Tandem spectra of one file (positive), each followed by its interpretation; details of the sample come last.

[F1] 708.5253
ion at 81.070, 19 <C6H9+> / ion at 83.086, 4 / ion at 89.060, 10 / ion at 93.070, 4 / ion at 95.016, 3 / ion at 95.086, 19 <C7H11+> / ion at 103.076, 61 <C5H11O2+> / ion at 104.079, 3 / ion at 107.086, 4 / ion at 109.101, 9 <C8H13+> / ion at 121.101, 3 / ion at 123.117, 5 <C9H15+> / ion at 133.086, 6 / ion at 147.047, 3 / ion at 147.102, 16 <C7H15O3+> / ion at 307.263, 100 <C20H35O2+> / ion at 308.266, 24 / ion at 309.277, 5 <C20H37O2+> / ion at 708.525, 6 <C37H74NO11+ (precursor)>
What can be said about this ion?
Ion C37H74NO11+, likely [M+NH4]+ of C37H70O11; structure open. Estimated probability 0.86. It comes off at 491 s.
Chance of each structure for C37H70O11 [M+NH4]+: CCCCCC=CCC=CCCCCCCCC(=O)OCCOCCOCCOCCOCCOCCOCCOCCOCCOC (in silico): 0.14; none of these: 0.86

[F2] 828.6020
ion at 83.086, 3 / ion at 87.045, 4 / ion at 89.060, 26 <C4H9O2+> / ion at 95.086, 3 / ion at 103.076, 17 <C5H11O2+> / ion at 133.086, 16 <C6H13O3+> / ion at 147.102, 4 / ion at 177.112, 4 <C8H17O4+> / ion at 309.278, 100 <C20H37O2+> / ion at 310.282, 23
What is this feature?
[M+NH4]+ of C42H82O14; a weak lead is CCCCCCCCC=CCCCCCCCC(=O)OCCOCCOCCOCCOCCOCCOCCOCCOCCOCCOCCOCCO or something close to it. Estimated probability 0.67. It comes off at 492 s.
Chance of each structure for C42H82O14 [M+NH4]+: CCCCCCCCC=CCCCCCCCC(=O)OCCOCCOCCOCCOCCOCCOCCOCCOCCOCCOCCOCCO: 0.67; none of these: 0.33

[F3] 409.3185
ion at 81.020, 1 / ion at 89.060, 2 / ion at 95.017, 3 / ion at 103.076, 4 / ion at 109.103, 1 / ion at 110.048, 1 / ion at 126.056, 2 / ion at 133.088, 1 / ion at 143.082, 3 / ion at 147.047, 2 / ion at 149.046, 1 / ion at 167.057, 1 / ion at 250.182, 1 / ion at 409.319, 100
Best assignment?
Composition C25H42N2NaO+; not identified further. This ion alone may not settle the call. It comes off at 492 s.

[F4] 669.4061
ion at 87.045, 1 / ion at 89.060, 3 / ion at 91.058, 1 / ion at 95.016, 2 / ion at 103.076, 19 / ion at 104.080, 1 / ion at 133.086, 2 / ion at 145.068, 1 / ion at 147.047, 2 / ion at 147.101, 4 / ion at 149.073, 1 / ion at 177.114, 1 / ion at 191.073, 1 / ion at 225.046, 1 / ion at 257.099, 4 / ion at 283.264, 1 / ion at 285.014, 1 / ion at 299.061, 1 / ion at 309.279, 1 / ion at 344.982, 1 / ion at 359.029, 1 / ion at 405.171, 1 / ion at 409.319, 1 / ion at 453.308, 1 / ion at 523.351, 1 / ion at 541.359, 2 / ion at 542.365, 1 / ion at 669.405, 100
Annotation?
By mass alone: 89.060 C4H9O2+, 87.045 C4H7O2+. Often a marker: 89.060 (polyethylene glycol unit); isomers are possible. It comes off at 493 s.

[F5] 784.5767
ion at 89.060, 23 <C4H9O2+> / ion at 103.076, 15 <C5H11O2+> / ion at 133.086, 14 <C6H13O3+> / ion at 177.112, 4 / ion at 309.279, 100 <C20H37O2+> / ion at 310.282, 24
What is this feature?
Ion C40H82NO13+, likely [M+NH4]+ of C40H78O13; structure open. Estimated probability 0.80. It comes off at 493 s.
Chance of each structure for C40H78O13 [M+NH4]+: CCCCCCCCC=CCCCCCCCC(=O)OCCOCCOCCOCCOCCOCCOCCOCCOCCOCCOCCO (in silico): 0.11; none of these: 0.89

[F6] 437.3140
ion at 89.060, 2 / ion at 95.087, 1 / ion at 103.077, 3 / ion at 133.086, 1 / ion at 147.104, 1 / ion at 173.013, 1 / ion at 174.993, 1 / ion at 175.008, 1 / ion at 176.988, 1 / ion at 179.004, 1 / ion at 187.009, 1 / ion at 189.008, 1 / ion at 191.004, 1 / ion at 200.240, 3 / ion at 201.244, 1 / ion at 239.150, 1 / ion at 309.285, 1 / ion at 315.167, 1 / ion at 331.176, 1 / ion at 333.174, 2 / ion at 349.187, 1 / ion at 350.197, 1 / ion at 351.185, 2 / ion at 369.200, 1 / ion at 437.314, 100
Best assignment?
Composition C26H42N2NaO2+; not identified further. This ion alone may not settle the call. It comes off at 494 s.

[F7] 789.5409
ion at 87.045, 3 <C4H7O2+> / ion at 89.060, 9 <C4H9O2+> / ion at 91.058, 4 / ion at 95.017, 4 / ion at 103.076, 51 <C5H11O2+> / ion at 104.080, 3 / ion at 133.088, 5 <C6H13O3+> / ion at 147.047, 4 / ion at 147.101, 11 <C7H15O3+> / ion at 155.070, 3 / ion at 177.115, 2 / ion at 200.240, 2 / ion at 219.079, 2 / ion at 225.043, 2 / ion at 285.014, 2 / ion at 309.278, 7 / ion at 344.982, 2 / ion at 507.288, 2 / ion at 789.533, 100 <C40H78NaO13+ (precursor)>
Annotation?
Ion C40H78NaO13+, likely [M+Na]+ of C40H78O13; structure open. This ion alone may not settle the call. Estimated probability 0.78. It comes off at 494 s.

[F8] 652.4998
ion at 89.060, 12 / ion at 103.076, 5 <C5H11O2+> / ion at 133.086, 7 / ion at 309.279, 100 <C20H37O2+> / ion at 310.282, 25
Annotation?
[M+NH4]+ of C34H66O10; a weak lead is CCCCCCCCC=CCCCCCCCC(=O)OCCOCCOCCOCCOCCOCCOCCOCCO or something close to it. Class: Fatty Acyls. Estimated probability 0.59. It comes off at 494 s.
Chance of each structure for C34H66O10 [M+NH4]+: CCCCCCCCC=CCCCCCCCC(=O)OCCOCCOCCOCCOCCOCCOCCOCCO: 0.59; none of these: 0.41

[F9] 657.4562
ion at 87.045, 1 <C4H7O2+> / ion at 89.060, 3 / ion at 90.977, 1 / ion at 91.058, 1 / ion at 95.016, 2 / ion at 103.076, 16 <C5H11O2+> / ion at 104.080, 1 / ion at 111.046, 1 / ion at 130.159, 1 / ion at 133.086, 2 / ion at 145.068, 1 / ion at 147.047, 2 / ion at 147.101, 3 <C7H15O3+> / ion at 149.071, 1 / ion at 155.070, 1 / ion at 173.081, 1 / ion at 193.100, 1 / ion at 200.240, 1 / ion at 225.043, 1 <C10H9O6+> / ion at 253.169, 1 / ion at 301.211, 1 / ion at 309.278, 1 / ion at 344.976, 1 / ion at 359.029, 1 / ion at 375.199, 2 / ion at 415.044, 1 / ion at 447.355, 1 / ion at 657.455, 100 <C34H66NaO10+ (precursor)>
What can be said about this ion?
Tentative composition C34H66NaO10+. Estimated probability 0.53. It comes off at 495 s.
Chance of each structure for C34H66O10 [M+Na]+: CCCCCCCCC=CCCCCCCCC(=O)OCCOCCOCCOCCOCCOCCOCCOCCO: 0.14; none of these: 0.86

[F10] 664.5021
ion at 81.070, 16 <C6H9+> / ion at 83.086, 5 <C6H11+> / ion at 89.060, 8 / ion at 95.086, 17 <C7H11+> / ion at 103.076, 44 <C5H11O2+> / ion at 107.086, 3 / ion at 109.101, 9 <C8H13+> / ion at 123.117, 4 / ion at 133.086, 4 / ion at 147.101, 12 <C7H15O3+> / ion at 155.070, 7 / ion at 307.263, 100 <C20H35O2+> / ion at 308.266, 25 / ion at 309.278, 7 <C20H37O2+> / ion at 365.170, 3 / ion at 664.500, 6 <C35H70NO10+ (precursor)>
Identity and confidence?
Tentative composition C35H70NO10+. Estimated probability 0.55. It comes off at 495 s.
Chance of each structure for C35H66O10 [M+NH4]+: CCCCCC=CCC=CCCCCCCCC(=O)OCCOCCOCCOCCOCCOCCOCCOCCOC (in silico): 0.14; none of these: 0.86

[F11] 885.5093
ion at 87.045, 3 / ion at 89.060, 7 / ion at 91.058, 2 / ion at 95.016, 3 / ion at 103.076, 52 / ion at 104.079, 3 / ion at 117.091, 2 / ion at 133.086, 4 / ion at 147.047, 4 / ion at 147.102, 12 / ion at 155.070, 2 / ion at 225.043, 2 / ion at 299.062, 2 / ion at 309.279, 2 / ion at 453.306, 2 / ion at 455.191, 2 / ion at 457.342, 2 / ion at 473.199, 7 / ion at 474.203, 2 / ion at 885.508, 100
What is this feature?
By mass alone: 89.060 C4H9O2+, 87.045 C4H7O2+. It comes off at 496 s.

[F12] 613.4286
ion at 89.060, 3 / ion at 91.058, 1 / ion at 95.016, 2 / ion at 103.076, 13 <C5H11O2+> / ion at 104.079, 1 / ion at 133.086, 1 / ion at 145.070, 1 / ion at 147.049, 2 / ion at 147.102, 2 <C7H15O3+> / ion at 149.073, 1 / ion at 155.070, 1 / ion at 167.057, 1 <C5H11O6+> / ion at 177.114, 1 / ion at 193.100, 1 / ion at 225.046, 1 / ion at 270.315, 1 / ion at 299.066, 1 / ion at 309.279, 1 / ion at 331.173, 1 / ion at 359.029, 1 / ion at 613.428, 100 <C32H62NaO9+ (precursor)>
What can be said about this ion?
Ion C32H62NaO9+, likely [M+Na]+ of C32H62O9; structure open. Estimated probability 0.76. It comes off at 496 s.

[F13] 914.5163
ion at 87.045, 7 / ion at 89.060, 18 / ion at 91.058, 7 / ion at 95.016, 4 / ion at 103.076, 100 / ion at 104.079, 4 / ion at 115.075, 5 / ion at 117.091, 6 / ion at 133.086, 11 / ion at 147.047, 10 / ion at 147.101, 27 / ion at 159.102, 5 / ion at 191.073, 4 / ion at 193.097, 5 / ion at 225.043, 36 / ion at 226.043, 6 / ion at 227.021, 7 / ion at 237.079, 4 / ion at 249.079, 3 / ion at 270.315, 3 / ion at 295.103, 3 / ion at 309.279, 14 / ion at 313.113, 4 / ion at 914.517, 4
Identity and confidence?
By mass alone: 89.060 C4H9O2+, 87.045 C4H7O2+. Often a marker: 89.060 (polyethylene glycol unit); isomers are possible. It comes off at 498 s.

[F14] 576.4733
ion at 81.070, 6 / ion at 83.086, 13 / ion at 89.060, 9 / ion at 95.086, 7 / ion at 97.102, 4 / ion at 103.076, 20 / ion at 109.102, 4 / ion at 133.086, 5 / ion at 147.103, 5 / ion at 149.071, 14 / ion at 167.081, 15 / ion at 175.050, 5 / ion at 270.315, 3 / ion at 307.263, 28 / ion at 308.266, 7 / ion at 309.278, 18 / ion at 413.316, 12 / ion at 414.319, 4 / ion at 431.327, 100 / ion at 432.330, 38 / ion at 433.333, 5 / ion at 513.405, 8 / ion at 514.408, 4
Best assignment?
By mass alone: 89.060 C4H9O2+, 83.086 C6H11+. It comes off at 499 s.

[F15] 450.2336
ion at 83.050, 4 <C5H7O+> / ion at 103.076, 3 / ion at 111.044, 12 <C6H7O2+> / ion at 127.076, 3 / ion at 129.055, 4 / ion at 155.070, 100 / ion at 156.074, 11 / ion at 173.081, 23 / ion at 217.107, 18 <C10H17O5+> / ion at 283.263, 5 / ion at 389.181, 10 <C18H29O9+> / ion at 433.207, 82 <C20H33O10+> / ion at 434.210, 24 / ion at 435.211, 3
Which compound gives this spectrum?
[M+NH4]+ of C20H32O10, probably 1,4,7,14,17,20-hexaoxacyclohexacosane-8,13,21,26-tetrone, O=C1CCCCC(=O)OCCOCCOC(=O)CCCCC(=O)OCCOCCO1. Class: Carboxylic acids and derivatives. Estimated probability 0.74. It comes off at 499 s.
Chance of each structure for C20H32O10 [M+NH4]+: 1,4,7,14,17,20-hexaoxacyclohexacosane-8,13,21,26-tetrone, O=C1CCCCC(=O)OCCOCCOC(=O)CCCCC(=O)OCCOCCO1: 0.74; none of these: 0.26

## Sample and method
Organism: Homo sapiens
Instrument: Q Exactive
Study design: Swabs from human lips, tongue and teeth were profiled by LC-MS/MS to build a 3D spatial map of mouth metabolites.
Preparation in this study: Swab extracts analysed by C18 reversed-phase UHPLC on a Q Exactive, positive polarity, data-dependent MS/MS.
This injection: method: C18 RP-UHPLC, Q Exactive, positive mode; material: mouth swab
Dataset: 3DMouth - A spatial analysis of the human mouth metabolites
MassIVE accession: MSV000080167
